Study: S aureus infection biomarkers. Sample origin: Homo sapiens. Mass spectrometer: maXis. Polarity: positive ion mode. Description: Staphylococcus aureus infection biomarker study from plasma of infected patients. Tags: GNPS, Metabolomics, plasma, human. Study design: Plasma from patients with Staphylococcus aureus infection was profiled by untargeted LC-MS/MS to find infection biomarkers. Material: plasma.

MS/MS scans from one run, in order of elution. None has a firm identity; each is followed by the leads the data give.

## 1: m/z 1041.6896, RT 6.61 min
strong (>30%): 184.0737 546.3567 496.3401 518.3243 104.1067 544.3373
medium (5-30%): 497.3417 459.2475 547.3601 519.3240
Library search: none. No confident formula. By mass alone: 104.1067 C5H14NO+. Possible markers: 104.1067 (choline).

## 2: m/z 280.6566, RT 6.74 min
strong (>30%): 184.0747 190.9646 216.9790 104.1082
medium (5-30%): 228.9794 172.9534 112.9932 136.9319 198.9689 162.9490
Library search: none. No confident formula.

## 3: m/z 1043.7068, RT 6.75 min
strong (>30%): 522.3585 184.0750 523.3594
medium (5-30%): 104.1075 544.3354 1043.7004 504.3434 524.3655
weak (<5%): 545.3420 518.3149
Composition C52H105N2O14P2+; not identified further. Much of the strong signal is not assigned to this ion.

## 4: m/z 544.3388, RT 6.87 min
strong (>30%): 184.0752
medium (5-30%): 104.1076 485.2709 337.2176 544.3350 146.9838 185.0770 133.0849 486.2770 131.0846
Best ion formula, uncertain: C26H52NNaO7P+. Class: Glycerophospholipids.
Peaks: 104.1076 = C5H14NO+ | 131.0846 = C10H11+ | 146.9838 = C4H4O4P+ | 184.0752 = C12H10NO+ | 544.3350 = C26H52NNaO7P+ (precursor)

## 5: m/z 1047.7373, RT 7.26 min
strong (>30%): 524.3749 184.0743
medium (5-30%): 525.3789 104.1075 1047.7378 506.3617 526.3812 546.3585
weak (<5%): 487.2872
Composition C52H109N2O14P2+; not identified further. Much of the strong signal is not assigned to this ion.

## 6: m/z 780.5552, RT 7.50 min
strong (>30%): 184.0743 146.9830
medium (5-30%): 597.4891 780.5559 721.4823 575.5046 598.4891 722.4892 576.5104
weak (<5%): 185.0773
Best ion formula, uncertain: C42H80NNaO8P+. Class: Glycerophospholipids.
Peaks: 146.9830 = C2H5NaO4P+ | 721.4823 = C39H71NaO8P+ (C3H9N lost) | 780.5559 = C42H80NNaO8P+ (precursor)

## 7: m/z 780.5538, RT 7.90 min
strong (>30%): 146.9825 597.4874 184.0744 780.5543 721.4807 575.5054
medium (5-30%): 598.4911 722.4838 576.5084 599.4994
Tentatively the lipid PC 34:2 (C42H80NO8P, [M+Na]+).
Peaks: 146.9825 = C2H5NaO4P+ | 721.4807 = C39H71NaO8P+ (C3H9N lost)

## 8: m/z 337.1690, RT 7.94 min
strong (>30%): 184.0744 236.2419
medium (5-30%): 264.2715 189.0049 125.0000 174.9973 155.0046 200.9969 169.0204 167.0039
Reads as metal adduct ion. A better scan would help confirm this.

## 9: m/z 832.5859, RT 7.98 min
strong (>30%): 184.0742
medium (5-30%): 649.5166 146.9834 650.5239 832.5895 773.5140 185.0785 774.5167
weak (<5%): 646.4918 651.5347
Best ion formula, uncertain: C46H84NNaO8P+. Class: Glycerophospholipids.
Peaks: 146.9834 = C4H4O4P+ | 773.5140 = C43H75NaO8P+ (C3H9N lost) | 832.5895 = C46H84NNaO8P+ (precursor)

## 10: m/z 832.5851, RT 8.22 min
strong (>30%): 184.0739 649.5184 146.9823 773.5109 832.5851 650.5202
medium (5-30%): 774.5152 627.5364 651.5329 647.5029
Best ion formula, uncertain: C46H84NNaO8P+. Class: Glycerophospholipids.
Peaks: 146.9823 = C2H5NaO4P+ | 773.5109 = C43H75NaO8P+ (C3H9N lost) | 832.5851 = C46H84NNaO8P+ (precursor)

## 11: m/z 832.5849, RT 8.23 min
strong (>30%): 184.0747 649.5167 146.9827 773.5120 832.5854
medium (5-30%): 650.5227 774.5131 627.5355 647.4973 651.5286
Best ion formula, uncertain: C46H84NNaO8P+. Class: Glycerophospholipids.
Peaks: 146.9827 = C2H5NaO4P+ | 773.5120 = C43H75NaO8P+ (C3H9N lost) | 832.5854 = C46H84NNaO8P+ (precursor)

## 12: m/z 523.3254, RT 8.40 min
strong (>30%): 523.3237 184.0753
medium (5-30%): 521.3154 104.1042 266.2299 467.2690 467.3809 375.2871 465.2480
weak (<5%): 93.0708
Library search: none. No confident formula. By mass alone: 93.0708 C7H9+.

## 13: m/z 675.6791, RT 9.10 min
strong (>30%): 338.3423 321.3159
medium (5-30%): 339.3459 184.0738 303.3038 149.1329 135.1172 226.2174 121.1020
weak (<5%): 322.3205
Best ion formula, uncertain: C44H87N2O2+.
Peaks: 121.1020 = C9H13+ | 135.1172 = C10H15+ | 149.1329 = C11H17+ | 226.2174 = C14H28NO+ | 303.3038 = C22H39+ | 321.3159 = C22H41O+ | 338.3423 = C22H44NO+

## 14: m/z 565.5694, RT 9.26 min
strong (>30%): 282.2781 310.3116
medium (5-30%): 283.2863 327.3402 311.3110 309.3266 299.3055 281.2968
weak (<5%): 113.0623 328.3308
[M+H]+ of C36H72N2O2; probably N-[2-(hexadecanoylamino)ethyl]octadecanamide, CCCCCCCCCCCCCCCCCC(=O)NCCNC(=O)CCCCCCCCCCCCCCC or a near isomer. Class: Fatty Acyls.
Peaks: 281.2968 = C18H37N2+ | 282.2781 = C18H36NO+ | 299.3055 = C18H39N2O+ | 309.3266 = C20H41N2+ | 310.3116 = C20H40NO+
Chance of each structure for C36H72N2O2 [M+H]+: N-[2-(hexadecanoylamino)ethyl]octadecanamide, CCCCCCCCCCCCCCCCCC(=O)NCCNC(=O)CCCCCCCCCCCCCCC (0.73) | other (0.27)

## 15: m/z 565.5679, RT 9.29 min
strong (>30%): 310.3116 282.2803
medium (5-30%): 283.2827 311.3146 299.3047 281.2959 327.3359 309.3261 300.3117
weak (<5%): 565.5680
[M+H]+ of C36H72N2O2; probably N-[2-(hexadecanoylamino)ethyl]octadecanamide, CCCCCCCCCCCCCCCCCC(=O)NCCNC(=O)CCCCCCCCCCCCCCC or a near isomer. Class: Fatty Acyls.
Peaks: 281.2959 = C18H37N2+ | 282.2803 = C18H36NO+ | 299.3047 = C18H39N2O+ | 309.3261 = C20H41N2+ | 310.3116 = C20H40NO+ | 327.3359 = C20H43N2O+ | 565.5680 = C36H73N2O2+ (precursor)
Chance of each structure for C36H72N2O2 [M+H]+: N-[2-(hexadecanoylamino)ethyl]octadecanamide, CCCCCCCCCCCCCCCCCC(=O)NCCNC(=O)CCCCCCCCCCCCCCC (0.73) | other (0.27)

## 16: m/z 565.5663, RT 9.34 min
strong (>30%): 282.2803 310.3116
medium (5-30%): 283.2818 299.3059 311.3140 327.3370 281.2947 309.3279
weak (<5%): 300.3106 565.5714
[M+H]+ of C36H72N2O2; probably N-[2-(hexadecanoylamino)ethyl]octadecanamide, CCCCCCCCCCCCCCCCCC(=O)NCCNC(=O)CCCCCCCCCCCCCCC or a near isomer. Class: Fatty Acyls.
Peaks: 281.2947 = C18H37N2+ | 282.2803 = C18H36NO+ | 299.3059 = C18H39N2O+ | 309.3279 = C20H41N2+ | 310.3116 = C20H40NO+ | 327.3370 = C20H43N2O+ | 565.5714 = C36H73N2O2+ (precursor)
Chance of each structure for C36H72N2O2 [M+H]+: N-[2-(hexadecanoylamino)ethyl]octadecanamide, CCCCCCCCCCCCCCCCCC(=O)NCCNC(=O)CCCCCCCCCCCCCCC (0.73) | other (0.27)

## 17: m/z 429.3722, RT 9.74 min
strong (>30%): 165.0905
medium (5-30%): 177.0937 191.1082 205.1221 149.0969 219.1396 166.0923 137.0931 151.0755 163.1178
Composition C29H49O2+; not identified further. A better scan would help confirm this.
Peaks: 149.0969 = C10H13O+ | 151.0755 = C9H11O2+ | 165.0905 = C10H13O2+ | 191.1082 = C12H15O2+ | 205.1221 = C13H17O2+ | 219.1396 = C14H19O2+

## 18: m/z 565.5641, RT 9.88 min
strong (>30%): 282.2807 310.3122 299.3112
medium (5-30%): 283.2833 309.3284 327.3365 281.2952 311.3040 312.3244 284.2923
[M+H]+ of C36H72N2O2; probably N-[2-(hexadecanoylamino)ethyl]octadecanamide, CCCCCCCCCCCCCCCCCC(=O)NCCNC(=O)CCCCCCCCCCCCCCC or a near isomer. Class: Fatty Acyls.
Peaks: 281.2952 = C18H37N2+ | 282.2807 = C18H36NO+ | 309.3284 = C20H41N2+ | 310.3122 = C20H40NO+ | 311.3040 = C19H39N2O+ | 312.3244 = C20H42NO+ | 327.3365 = C20H43N2O+
Chance of each structure for C36H72N2O2 [M+H]+: N-[2-(hexadecanoylamino)ethyl]octadecanamide, CCCCCCCCCCCCCCCCCC(=O)NCCNC(=O)CCCCCCCCCCCCCCC (0.72) | other (0.28)

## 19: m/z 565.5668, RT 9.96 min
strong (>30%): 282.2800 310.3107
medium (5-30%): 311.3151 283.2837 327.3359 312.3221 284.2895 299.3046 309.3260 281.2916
[M+H]+ of C36H72N2O2; probably N-[2-(hexadecanoylamino)ethyl]octadecanamide, CCCCCCCCCCCCCCCCCC(=O)NCCNC(=O)CCCCCCCCCCCCCCC or a near isomer. Class: Fatty Acyls.
Peaks: 282.2800 = C18H36NO+ | 299.3046 = C18H39N2O+ | 309.3260 = C20H41N2+ | 310.3107 = C20H40NO+ | 327.3359 = C20H43N2O+
Chance of each structure for C36H72N2O2 [M+H]+: N-[2-(hexadecanoylamino)ethyl]octadecanamide, CCCCCCCCCCCCCCCCCC(=O)NCCNC(=O)CCCCCCCCCCCCCCC (0.73) | other (0.27)

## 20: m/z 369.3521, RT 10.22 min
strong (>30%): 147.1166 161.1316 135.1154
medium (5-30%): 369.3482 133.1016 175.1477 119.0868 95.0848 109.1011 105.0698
Tentatively 5beta-cholestane-3alpha,7alpha-diol, CC(C)CCCC(C)C1CCC2C3C(O)CC4CC(O)CCC4(C)C3CCC12C or a related isomer (C27H48O2, [M+H-2H2O]+). Class: Steroids and steroid derivatives.
Peaks: 95.0848 = C7H11+ | 105.0698 = C8H9+ | 109.1011 = C8H13+ | 119.0868 = C9H11+ | 133.1016 = C10H13+ | 147.1166 = C11H15+ | 161.1316 = C12H17+ | 175.1477 = C13H19+ | 369.3482 = C27H45+ (precursor)
Chance of each structure for C27H48O2 [M+H-2H2O]+: 5-beta-cholestan-3-beta,6-beta-diol, CC(C)CCCC(C)C1CCC2C3CC(O)C4CC(O)CCC4(C)C3CCC12C (0.13) | CC(C)CCCC(C)C1CCC2C3CCC4CC(O)CC(O)C4(C)C3CCC12C (0.06) | 5beta-cholestane-3alpha,7alpha-diol, CC(C)CCCC(C)C1CCC2C3C(O)CC4CC(O)CCC4(C)C3CCC12C (0.05) | 5alpha-Hydroxycholesterol, CC(C)CCCC(C)C1CCC2C3CCC4(O)CC(O)CCC4(C)C3CCC12C (0.05) | other (0.71)

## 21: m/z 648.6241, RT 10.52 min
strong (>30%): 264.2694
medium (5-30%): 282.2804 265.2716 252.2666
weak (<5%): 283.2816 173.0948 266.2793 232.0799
Tentatively the lipid Cer 42:2;O2 (C42H81NO3, [M+H]+).
Peaks: 264.2694 = C18H34N+ | 282.2804 = C18H36NO+

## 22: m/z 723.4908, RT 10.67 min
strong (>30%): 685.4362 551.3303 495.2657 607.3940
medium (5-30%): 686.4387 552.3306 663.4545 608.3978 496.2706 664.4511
Best ion formula, uncertain: C39H73NaO8P+. Another ion of the same compound would help confirm this. Much of the strong signal is not assigned to this ion.

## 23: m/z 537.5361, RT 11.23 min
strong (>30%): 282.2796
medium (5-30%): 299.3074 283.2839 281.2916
Tentatively N-[2-(hexadecanoylamino)ethyl]hexadecanamide, CCCCCCCCCCCCCCCC(=O)NCCNC(=O)CCCCCCCCCCCCCCC or a related isomer (C34H68N2O2, [M+H]+). Class: Fatty Acyls.
Peaks: 282.2796 = C18H36NO+ | 299.3074 = C18H39N2O+
Chance of each structure for C34H68N2O2 [M+H]+: N-[2-(hexadecanoylamino)ethyl]hexadecanamide, CCCCCCCCCCCCCCCC(=O)NCCNC(=O)CCCCCCCCCCCCCCC (0.68) | other (0.32)

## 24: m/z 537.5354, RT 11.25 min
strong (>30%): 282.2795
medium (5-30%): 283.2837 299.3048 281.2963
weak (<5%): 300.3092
Tentatively N-[2-(hexadecanoylamino)ethyl]hexadecanamide, CCCCCCCCCCCCCCCC(=O)NCCNC(=O)CCCCCCCCCCCCCCC or a related isomer (C34H68N2O2, [M+H]+). Class: Fatty Acyls.
Peaks: 281.2963 = C18H37N2+ | 282.2795 = C18H36NO+ | 299.3048 = C18H39N2O+
Chance of each structure for C34H68N2O2 [M+H]+: N-[2-(hexadecanoylamino)ethyl]hexadecanamide, CCCCCCCCCCCCCCCC(=O)NCCNC(=O)CCCCCCCCCCCCCCC (0.68) | other (0.32)

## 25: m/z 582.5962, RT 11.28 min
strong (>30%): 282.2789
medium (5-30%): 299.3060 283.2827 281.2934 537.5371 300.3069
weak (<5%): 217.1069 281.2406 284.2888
[M+NH4]+ of C36H72N2O2; probably N-[2-(hexadecanoylamino)ethyl]octadecanamide, CCCCCCCCCCCCCCCCCC(=O)NCCNC(=O)CCCCCCCCCCCCCCC or a near isomer.
Peaks: 281.2934 = C18H37N2+ | 282.2789 = C18H36NO+ | 299.3060 = C18H39N2O+ | 537.5371 = C34H69N2O2+ (C2H7N lost)
Chance of each structure for C36H72N2O2 [M+NH4]+: N-[2-(hexadecanoylamino)ethyl]octadecanamide, CCCCCCCCCCCCCCCCCC(=O)NCCNC(=O)CCCCCCCCCCCCCCC (0.71) | other (0.29)

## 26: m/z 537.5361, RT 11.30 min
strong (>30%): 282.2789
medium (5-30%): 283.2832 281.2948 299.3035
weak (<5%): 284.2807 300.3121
Tentatively N-[2-(hexadecanoylamino)ethyl]hexadecanamide, CCCCCCCCCCCCCCCC(=O)NCCNC(=O)CCCCCCCCCCCCCCC or a related isomer (C34H68N2O2, [M+H]+). Class: Fatty Acyls.
Peaks: 281.2948 = C18H37N2+ | 282.2789 = C18H36NO+
Chance of each structure for C34H68N2O2 [M+H]+: N-[2-(hexadecanoylamino)ethyl]hexadecanamide, CCCCCCCCCCCCCCCC(=O)NCCNC(=O)CCCCCCCCCCCCCCC (0.68) | other (0.32)

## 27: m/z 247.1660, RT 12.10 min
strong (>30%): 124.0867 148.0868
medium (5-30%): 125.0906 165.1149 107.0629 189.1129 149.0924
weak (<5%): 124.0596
Best ion formula, uncertain: C12H19N6+.
Peaks: 124.0867 = C6H10N3+ | 148.0868 = C8H10N3+ (C4H9N3 lost) | 189.1129 = C10H13N4+ (C2H6N2 lost)

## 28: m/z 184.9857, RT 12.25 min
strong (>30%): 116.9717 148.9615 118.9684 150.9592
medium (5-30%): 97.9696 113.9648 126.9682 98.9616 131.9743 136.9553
Reads as inorganic or metal-containing ion.

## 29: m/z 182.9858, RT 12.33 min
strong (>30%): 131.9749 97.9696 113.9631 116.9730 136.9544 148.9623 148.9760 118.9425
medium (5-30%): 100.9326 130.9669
Reads as inorganic or metal-containing ion.

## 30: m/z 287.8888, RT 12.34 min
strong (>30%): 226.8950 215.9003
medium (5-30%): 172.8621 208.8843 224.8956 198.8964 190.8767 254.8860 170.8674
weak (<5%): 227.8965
Reads as inorganic or metal-containing ion.

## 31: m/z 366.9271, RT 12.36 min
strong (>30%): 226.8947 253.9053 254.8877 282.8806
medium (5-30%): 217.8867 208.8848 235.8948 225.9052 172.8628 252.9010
Reads as inorganic or metal-containing ion.

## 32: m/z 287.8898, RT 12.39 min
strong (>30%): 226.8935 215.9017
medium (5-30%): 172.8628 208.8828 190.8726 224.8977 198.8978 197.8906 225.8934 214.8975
Reads as inorganic or metal-containing ion.

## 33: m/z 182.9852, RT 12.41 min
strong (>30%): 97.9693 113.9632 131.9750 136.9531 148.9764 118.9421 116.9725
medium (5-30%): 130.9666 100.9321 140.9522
Reads as inorganic or metal-containing ion.

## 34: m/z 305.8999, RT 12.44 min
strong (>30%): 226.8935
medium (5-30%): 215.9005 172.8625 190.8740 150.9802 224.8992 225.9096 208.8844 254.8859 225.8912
Reads as inorganic or metal-containing ion.

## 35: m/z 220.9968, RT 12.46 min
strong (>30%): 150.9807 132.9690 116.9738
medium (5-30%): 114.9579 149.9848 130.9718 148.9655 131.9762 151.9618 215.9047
Reads as inorganic or metal-containing ion.
